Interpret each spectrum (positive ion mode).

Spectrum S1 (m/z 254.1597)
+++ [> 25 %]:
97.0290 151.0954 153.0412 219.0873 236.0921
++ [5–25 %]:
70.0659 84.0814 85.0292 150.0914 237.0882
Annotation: Best ion formula, uncertain: C10H24NO6+. This ion alone may not settle the call. Elutes at 191 s.

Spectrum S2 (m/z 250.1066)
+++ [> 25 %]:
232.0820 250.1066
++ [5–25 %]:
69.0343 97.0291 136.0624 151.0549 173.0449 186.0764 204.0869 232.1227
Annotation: By mass alone: 136.0624 C5H6N5+, 97.0291 C5H5O2+, 69.0343 C4H5O+. Often a marker: 136.0624 (protonated adenine); isomers are possible. No confident formula. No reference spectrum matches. Elutes at 190 s.

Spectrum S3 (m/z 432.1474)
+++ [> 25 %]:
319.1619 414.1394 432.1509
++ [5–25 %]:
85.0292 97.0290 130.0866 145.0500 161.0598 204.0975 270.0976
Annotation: Best ion formula, uncertain: C16H27NNaO11+. This ion alone may not settle the call. Confidence 0.90. Elutes at 191 s.
Peaks: 85.0292 C4H5O2+; 97.0290 C5H5O2+; 130.0866 C6H12NO2+; 145.0500 C6H9O4+; 161.0598 C10H9O2+; 270.0976 C12H16NO6+; 414.1394 C16H25NNaO10+ (loss of H2O); 432.1509 C16H27NNaO11+ precursor

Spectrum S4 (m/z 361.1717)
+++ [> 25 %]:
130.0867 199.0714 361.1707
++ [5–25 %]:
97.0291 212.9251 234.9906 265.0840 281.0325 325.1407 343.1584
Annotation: By mass alone: 130.0867 C6H12NO2+, 97.0291 C5H5O2+. No confident formula. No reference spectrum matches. Elutes at 192 s.

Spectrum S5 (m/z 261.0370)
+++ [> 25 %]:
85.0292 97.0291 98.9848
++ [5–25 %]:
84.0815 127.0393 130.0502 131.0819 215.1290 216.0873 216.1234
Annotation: Losses from the precursor: C6H10O5 to 98.9848. By mass alone: 130.0502 C5H8NO3+, 127.0393 C6H7O3+, 97.0291 C5H5O2+, 85.0292 C4H5O2+. No confident formula. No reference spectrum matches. Elutes at 191 s.

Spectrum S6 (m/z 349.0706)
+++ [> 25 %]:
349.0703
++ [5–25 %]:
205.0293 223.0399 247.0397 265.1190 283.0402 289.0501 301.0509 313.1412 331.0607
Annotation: Losses from the precursor: H2O to 331.0607, C2H4O2 to 289.0501. No confident formula. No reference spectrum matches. Elutes at 190 s.

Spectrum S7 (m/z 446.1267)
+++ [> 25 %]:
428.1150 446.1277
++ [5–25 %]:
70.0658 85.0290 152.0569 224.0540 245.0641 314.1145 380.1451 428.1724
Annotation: By mass alone: 85.0290 C4H5O2+, 70.0658 C4H8N+. No confident formula. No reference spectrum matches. Elutes at 191 s.

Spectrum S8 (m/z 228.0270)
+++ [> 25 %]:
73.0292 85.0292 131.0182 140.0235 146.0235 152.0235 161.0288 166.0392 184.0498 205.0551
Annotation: By mass alone: 85.0292 C4H5O2+, 73.0292 C3H5O2+. No confident formula. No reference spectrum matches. Elutes at 192 s.

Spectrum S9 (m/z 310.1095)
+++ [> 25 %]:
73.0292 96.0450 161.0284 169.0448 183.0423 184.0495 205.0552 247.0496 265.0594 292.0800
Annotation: Reads as calcium adduct ion (CaC11H25NO4Cl+). Confidence 0.55. Elutes at 191 s.

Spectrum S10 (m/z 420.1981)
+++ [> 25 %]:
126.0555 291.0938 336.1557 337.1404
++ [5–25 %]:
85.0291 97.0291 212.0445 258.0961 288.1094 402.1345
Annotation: By mass alone: 126.0555 C6H8NO2+, 97.0291 C5H5O2+, 85.0291 C4H5O2+. No confident formula. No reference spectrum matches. Elutes at 191 s.

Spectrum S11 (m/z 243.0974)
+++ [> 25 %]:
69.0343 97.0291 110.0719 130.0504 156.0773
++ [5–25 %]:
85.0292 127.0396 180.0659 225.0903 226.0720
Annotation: Likely formula C10H14N2O5 ([M+H]+, ion C10H15N2O5+). Likely class: Carboxylic acids and derivatives. Confidence 0.82. Elutes at 192 s.
Peaks: 69.0343 C4H5O+; 85.0292 C4H5O2+; 97.0291 C5H5O2+; 127.0396 C6H7O3+; 130.0504 C5H8NO3+; 180.0659 C9H10NO3+ (loss of CH5NO2); 226.0720 C10H12NO5+ (loss of NH3)

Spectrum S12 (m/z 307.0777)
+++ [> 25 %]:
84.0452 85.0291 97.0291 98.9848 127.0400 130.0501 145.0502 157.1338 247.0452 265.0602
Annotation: By mass alone: 145.0502 C6H9O4+, 130.0501 C5H8NO3+, 127.0400 C6H7O3+, 97.0291 C5H5O2+, 85.0291 C4H5O2+, 84.0452 C4H6NO+. Often a marker: 84.0452 (glutamate or glutamine fragment); isomers are possible. No confident formula. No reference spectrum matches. Elutes at 192 s.

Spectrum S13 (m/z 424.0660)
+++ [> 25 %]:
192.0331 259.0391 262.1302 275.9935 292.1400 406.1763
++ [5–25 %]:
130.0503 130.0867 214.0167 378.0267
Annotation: Losses from the precursor: C2H6O to 378.0267. By mass alone: 130.0867 C6H12NO2+, 130.0503 C5H8NO3+. No confident formula. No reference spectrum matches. Elutes at 192 s.

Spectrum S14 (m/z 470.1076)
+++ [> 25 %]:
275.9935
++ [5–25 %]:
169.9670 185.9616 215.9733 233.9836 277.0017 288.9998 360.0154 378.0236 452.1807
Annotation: Reads as iron adduct ion (FeC16H30O12+). Confidence 0.70. Elutes at 191 s.

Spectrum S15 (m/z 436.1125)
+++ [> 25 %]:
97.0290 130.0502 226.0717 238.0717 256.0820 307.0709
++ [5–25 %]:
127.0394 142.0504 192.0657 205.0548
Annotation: Losses from the precursor: C5H7NO3 to 307.0709. By mass alone: 142.0504 C6H8NO3+, 130.0502 C5H8NO3+, 127.0394 C6H7O3+, 97.0290 C5H5O2+. No confident formula. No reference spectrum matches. Elutes at 191 s.

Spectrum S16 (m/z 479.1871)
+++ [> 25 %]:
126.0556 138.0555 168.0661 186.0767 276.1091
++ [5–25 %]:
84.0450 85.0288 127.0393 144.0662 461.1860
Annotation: [M+H-H2O]+ of C19H32N2O13; probably (NAG)(NAM)-None, CC(=O)NC1C(OC2C(CO)OC(O)C(NC(C)=O)C2OC(C)C(=O)O)OC(CO)C(O)C1O or a near isomer. Likely class: Organooxygen compounds. Confidence 0.76. Elutes at 192 s.
Chance of each structure: 23% (NAG)(NAM)-None, CC(=O)NC1C(OC2C(CO)OC(O)C(NC(C)=O)C2OC(C)C(=O)O)OC(CO)C(O)C1O as [M+H-H2O]+; 7% (NAG)(anNAM)-None, CC(=O)NC1C(OC2C3COC(O3)C(NC(C)=O)C2OC(C)C(=O)O)OC(CO)C(O)C1O as [M+H]+; 7% beta-MurNAc-(1->4)-GlcpNAc, CC(=O)NC1C(O)OC(CO)C(OC2OC(CO)C(O)C(OC(C)C(=O)O)C2NC(C)=O)C1O as [M+H-H2O]+; 3% CC(=O)NC1C(OC(=O)C(C)OC2C(O)C(CO)OC(O)C2NC(C)=O)OC(CO)C(O)C1O as [M+H-H2O]+; 60% none of these
Peaks: 84.0450 C4H6NO+; 85.0288 C4H5O2+; 126.0556 C6H8NO2+; 127.0393 C6H7O3+; 138.0555 C7H8NO2+; 144.0662 C6H10NO3+; 168.0661 C8H10NO3+; 186.0767 C8H12NO4+; 276.1091 C11H18NO7+

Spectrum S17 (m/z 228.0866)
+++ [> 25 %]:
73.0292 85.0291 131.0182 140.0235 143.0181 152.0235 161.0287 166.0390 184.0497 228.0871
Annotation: Likely formula C10H13NO5 ([M+H]+, ion C10H14NO5+). Much of the strong signal is not assigned to this ion. Elutes at 192 s.

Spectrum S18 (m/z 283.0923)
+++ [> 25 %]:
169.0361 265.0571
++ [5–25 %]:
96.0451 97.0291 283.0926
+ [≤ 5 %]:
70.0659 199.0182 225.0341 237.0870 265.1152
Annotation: Best ion formula, uncertain: C12H15N2O6+. This scan alone may not settle the call. Elutes at 192 s.

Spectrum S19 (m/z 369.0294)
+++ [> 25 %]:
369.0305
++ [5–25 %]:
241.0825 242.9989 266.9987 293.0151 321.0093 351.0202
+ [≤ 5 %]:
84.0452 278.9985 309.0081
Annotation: Losses from the precursor: H2O to 351.0202. By mass alone: 84.0452 C4H6NO+. Often a marker: 84.0452 (glutamate or glutamine fragment); isomers are possible. No confident formula. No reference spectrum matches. Elutes at 191 s.

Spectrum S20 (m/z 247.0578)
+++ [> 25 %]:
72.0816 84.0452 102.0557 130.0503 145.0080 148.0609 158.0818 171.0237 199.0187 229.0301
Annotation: By mass alone: 148.0609 C5H10NO4+, 130.0503 C5H8NO3+, 102.0557 C4H8NO2+, 84.0452 C4H6NO+. Often a marker: 84.0452 (glutamate or glutamine fragment); isomers are possible. No confident formula. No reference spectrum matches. Elutes at 192 s.

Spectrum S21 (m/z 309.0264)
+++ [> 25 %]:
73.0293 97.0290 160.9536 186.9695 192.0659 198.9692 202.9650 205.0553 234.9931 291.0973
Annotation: By mass alone: 97.0290 C5H5O2+. No confident formula. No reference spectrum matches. Elutes at 191 s.

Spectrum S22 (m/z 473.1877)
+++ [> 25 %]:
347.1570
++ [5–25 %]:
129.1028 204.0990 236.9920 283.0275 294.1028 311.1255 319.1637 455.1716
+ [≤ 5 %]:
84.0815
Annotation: By mass alone: 129.1028 C6H13N2O+. Candidate ion formulas, none certain: C19H29N4O10+ (78% of fragment height). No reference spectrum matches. Elutes at 192 s.

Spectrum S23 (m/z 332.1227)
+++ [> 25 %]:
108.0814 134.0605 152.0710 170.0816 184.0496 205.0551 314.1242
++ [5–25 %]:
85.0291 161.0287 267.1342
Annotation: By mass alone: 170.0816 C8H12NO3+, 152.0710 C8H10NO2+, 108.0814 C7H10N+, 85.0291 C4H5O2+. No confident formula. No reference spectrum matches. Elutes at 190 s.

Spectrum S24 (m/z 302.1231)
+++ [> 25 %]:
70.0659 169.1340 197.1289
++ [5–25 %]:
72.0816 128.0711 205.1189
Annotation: Ion formula C13H20NO7+; adduct and structure open. This scan alone may not settle the call. Much of the strong signal is not assigned to this ion. Elutes at 192 s.

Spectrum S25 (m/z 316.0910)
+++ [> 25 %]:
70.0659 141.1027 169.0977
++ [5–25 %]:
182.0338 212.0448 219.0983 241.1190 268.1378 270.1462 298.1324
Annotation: By mass alone: 169.0977 C8H13N2O2+, 141.1027 C7H13N2O+, 70.0659 C4H8N+. Often a marker: 70.0659 (proline immonium); isomers are possible. No confident formula. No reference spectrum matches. Elutes at 192 s.

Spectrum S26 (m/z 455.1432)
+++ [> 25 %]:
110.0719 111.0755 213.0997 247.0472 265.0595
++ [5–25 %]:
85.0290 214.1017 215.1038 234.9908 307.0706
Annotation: By mass alone: 110.0719 C5H8N3+, 85.0290 C4H5O2+. Often a marker: 110.0719 (histidine immonium); isomers are possible. No confident formula. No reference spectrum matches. Elutes at 191 s.

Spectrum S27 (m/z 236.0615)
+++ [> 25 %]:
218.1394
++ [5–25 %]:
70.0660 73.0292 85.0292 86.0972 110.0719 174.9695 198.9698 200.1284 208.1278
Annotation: By mass alone: 110.0719 C5H8N3+, 86.0972 C5H12N+, 85.0292 C4H5O2+, 73.0292 C3H5O2+. No confident formula. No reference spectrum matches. Elutes at 191 s.

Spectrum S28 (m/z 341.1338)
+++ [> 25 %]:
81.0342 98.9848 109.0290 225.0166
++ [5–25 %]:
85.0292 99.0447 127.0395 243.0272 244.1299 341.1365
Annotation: By mass alone: 127.0395 C6H7O3+, 109.0290 C6H5O2+, 99.0447 C5H7O2+, 85.0292 C4H5O2+, 81.0342 C5H5O+. No confident formula. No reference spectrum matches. Elutes at 192 s.

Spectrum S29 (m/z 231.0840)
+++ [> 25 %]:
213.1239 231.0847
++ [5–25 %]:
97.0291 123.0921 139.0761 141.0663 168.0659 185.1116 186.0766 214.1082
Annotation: Best ion formula, uncertain: C8H16NaO6+. This ion alone may not settle the call. Elutes at 192 s.

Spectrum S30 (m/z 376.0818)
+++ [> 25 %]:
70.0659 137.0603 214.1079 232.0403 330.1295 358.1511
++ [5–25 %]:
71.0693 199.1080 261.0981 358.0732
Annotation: Losses from the precursor: H2O to 358.0732. By mass alone: 137.0603 C8H9O2+, 70.0659 C4H8N+. Often a marker: 70.0659 (proline immonium); isomers are possible. No confident formula. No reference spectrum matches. Elutes at 190 s.

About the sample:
Source given for the study: cereal vinegar sediment (food)
Instrument: Q Exactive HF-X
Extract: 80% methanol
Material: cereal vinegar sediment
Method: positive mode, HSS T3, Q Exactive HF-X
Study: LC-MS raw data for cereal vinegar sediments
Tags: cereal vinegar sediment, LC-MS
